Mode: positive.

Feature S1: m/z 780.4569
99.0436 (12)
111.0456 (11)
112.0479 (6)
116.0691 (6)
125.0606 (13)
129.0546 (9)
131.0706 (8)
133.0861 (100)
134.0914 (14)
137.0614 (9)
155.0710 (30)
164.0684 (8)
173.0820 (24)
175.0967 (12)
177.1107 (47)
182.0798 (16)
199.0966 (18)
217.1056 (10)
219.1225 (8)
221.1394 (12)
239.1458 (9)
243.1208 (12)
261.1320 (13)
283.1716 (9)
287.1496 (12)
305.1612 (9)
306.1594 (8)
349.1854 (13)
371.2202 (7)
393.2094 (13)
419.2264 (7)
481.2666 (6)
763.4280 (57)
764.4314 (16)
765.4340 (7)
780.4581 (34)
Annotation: Low-mass fragments fit 155.0710 C8H11O3+, 125.0606 C7H9O2+. Formula: undetermined. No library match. Eluted at 4.2 min.

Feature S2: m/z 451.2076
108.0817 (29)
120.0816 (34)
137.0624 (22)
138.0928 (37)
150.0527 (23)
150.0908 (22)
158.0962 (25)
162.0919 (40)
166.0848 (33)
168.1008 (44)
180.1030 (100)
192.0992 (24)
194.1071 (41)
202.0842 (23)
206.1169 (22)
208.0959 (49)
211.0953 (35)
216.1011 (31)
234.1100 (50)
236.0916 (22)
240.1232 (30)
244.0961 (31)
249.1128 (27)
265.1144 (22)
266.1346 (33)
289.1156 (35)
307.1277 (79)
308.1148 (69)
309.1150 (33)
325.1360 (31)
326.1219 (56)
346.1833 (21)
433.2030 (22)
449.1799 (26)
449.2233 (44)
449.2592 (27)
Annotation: Low-mass fragments fit 158.0962 C11H12N+, 120.0816 C8H10N+, 108.0817 C7H10N+. Formula: undetermined. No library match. Eluted at 4.2 min.

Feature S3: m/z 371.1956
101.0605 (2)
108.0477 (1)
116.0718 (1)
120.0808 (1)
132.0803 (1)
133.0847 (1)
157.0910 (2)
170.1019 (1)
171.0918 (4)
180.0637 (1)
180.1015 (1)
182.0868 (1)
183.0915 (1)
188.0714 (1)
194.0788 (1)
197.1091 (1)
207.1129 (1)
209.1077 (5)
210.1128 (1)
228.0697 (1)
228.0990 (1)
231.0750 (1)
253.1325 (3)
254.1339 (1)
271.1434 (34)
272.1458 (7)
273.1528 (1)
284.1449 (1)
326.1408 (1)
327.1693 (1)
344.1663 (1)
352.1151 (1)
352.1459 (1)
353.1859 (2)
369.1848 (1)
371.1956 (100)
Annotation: Likely formula C21H26N2O4 ([M+H]+, ion C21H27N2O4+). (p = 0.84). Eluted at 4.3 min.
Peaks:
101.0605 C5H9O2+
171.0918 C11H11N2+
180.1015 C10H14NO2+ loss of C11H13NO2
209.1077 C14H13N2+ loss of C7H14O4
253.1325 C16H17N2O+ loss of C5H10O3
271.1434 C16H19N2O2+ loss of C5H8O2
353.1859 C21H25N2O3+ loss of H2O
371.1956 C21H27N2O4+ precursor

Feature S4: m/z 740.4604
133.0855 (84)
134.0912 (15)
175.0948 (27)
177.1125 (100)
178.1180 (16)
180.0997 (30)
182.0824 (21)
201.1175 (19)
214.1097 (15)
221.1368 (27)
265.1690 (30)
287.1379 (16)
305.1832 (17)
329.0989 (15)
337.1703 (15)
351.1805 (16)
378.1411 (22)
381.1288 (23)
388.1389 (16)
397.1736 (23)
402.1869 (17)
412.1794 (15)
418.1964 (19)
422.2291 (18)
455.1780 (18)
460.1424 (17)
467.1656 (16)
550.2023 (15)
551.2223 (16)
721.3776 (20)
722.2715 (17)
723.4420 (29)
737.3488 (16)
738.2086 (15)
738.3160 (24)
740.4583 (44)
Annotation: Tentative composition C32H70NO17+. Eluted at 4.3 min.

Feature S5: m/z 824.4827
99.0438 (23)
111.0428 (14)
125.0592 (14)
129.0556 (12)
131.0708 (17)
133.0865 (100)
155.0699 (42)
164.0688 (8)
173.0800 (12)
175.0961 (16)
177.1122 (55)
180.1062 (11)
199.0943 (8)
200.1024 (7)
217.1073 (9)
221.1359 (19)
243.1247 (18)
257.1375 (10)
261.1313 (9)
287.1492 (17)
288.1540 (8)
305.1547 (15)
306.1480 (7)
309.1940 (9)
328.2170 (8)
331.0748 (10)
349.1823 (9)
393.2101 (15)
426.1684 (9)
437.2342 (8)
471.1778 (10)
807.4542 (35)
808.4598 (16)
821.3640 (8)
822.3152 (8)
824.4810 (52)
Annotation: Precursor loses NH3 to 807.4542. Low-mass fragments fit 133.0865 C6H13O3+. Formula: undetermined. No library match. Eluted at 4.3 min.

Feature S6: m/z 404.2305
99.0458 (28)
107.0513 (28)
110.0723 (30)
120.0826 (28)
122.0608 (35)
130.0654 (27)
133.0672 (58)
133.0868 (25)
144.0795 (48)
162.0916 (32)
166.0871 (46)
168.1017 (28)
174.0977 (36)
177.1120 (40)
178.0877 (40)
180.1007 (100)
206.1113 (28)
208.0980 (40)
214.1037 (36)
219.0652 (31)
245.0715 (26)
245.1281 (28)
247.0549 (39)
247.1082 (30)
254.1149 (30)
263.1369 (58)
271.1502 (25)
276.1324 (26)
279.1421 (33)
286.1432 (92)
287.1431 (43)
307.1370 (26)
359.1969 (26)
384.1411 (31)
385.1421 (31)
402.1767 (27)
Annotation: Low-mass fragments fit 130.0654 C9H8N+, 122.0608 C7H8NO+. Formula: undetermined. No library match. Eluted at 4.3 min.

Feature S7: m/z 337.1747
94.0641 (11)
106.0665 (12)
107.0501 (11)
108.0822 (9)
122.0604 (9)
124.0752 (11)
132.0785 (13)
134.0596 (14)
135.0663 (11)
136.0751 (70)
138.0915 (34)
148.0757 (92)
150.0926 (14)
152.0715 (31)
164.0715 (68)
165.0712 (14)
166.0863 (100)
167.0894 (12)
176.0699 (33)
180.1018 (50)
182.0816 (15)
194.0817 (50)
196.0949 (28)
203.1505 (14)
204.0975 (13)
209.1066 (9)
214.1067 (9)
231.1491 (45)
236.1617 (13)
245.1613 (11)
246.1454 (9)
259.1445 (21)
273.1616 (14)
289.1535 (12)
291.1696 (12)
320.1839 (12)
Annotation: Tentative composition C17H25N2O5+. (p = 0.86). Eluted at 4.3 min.
Peaks:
94.0641 C6H8N+
107.0501 C7H7O+
122.0604 C7H8NO+
124.0752 C7H10NO+
134.0596 C8H8NO+
135.0663 C5H11O4+
136.0751 C8H10NO+
138.0915 C8H12NO+ loss of C9H13NO4
148.0757 C9H10NO+ loss of C8H15NO4
150.0926 C9H12NO+ loss of C8H13NO4
152.0715 C8H10NO2+ loss of C9H15NO3
164.0715 C9H10NO2+ loss of C8H15NO3
165.0712 C13H9+ loss of C4H16N2O5
166.0863 C9H12NO2+ loss of C8H13NO3
176.0699 C10H10NO2+ loss of C7H15NO3
180.1018 C10H14NO2+ loss of C7H11NO3
182.0816 C9H12NO3+ loss of C8H13NO2
194.0817 C10H12NO3+ loss of C7H13NO2
209.1066 C14H13N2+ loss of C3H12O5
214.1067 C10H16NO4+ loss of C7H9NO
231.1491 C14H19N2O+ loss of C3H6O4
259.1445 C15H19N2O2+ loss of C2H6O3
273.1616 C16H21N2O2+ loss of CH2O2 + H2O
289.1535 C16H21N2O3+ loss of CH4O2
291.1696 C16H23N2O3+ loss of CH2O2

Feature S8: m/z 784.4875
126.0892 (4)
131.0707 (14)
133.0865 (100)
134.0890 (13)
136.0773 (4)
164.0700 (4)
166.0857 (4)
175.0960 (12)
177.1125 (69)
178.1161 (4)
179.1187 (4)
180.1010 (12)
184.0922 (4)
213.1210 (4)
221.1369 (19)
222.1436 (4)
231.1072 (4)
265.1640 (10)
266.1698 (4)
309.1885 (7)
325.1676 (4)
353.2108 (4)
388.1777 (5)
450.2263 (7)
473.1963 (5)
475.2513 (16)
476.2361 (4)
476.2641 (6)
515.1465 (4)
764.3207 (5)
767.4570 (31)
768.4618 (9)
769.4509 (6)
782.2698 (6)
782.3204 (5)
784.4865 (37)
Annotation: [M+NH4]+ of C34H70O18; probably HO-PEG17-OH, OCCOCCOCCOCCOCCOCCOCCOCCOCCOCCOCCOCCOCCOCCOCCOCCOCCO or a near isomer. (p = 0.71). Eluted at 4.3 min.
Peaks:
131.0707 C6H11O3+
133.0865 C6H13O3+
164.0700 C9H10NO2+
166.0857 C9H12NO2+
175.0960 C8H15O4+
177.1125 C8H17O4+
180.1010 C10H14NO2+
221.1369 C10H21O5+
265.1640 C12H25O6+
309.1885 C14H29O7+
353.2108 C23H29O3+
388.1777 C21H26NO6+
784.4865 C34H74NO18+ precursor
Possible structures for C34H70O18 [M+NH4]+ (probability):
HO-PEG17-OH, OCCOCCOCCOCCOCCOCCOCCOCCOCCOCCOCCOCCOCCOCCOCCOCCOCCO 34%
none of these 66%

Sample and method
Sample origin: Homo sapiens
Instrument: maXis
This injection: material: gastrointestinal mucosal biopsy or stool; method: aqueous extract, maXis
Title: Human dataset
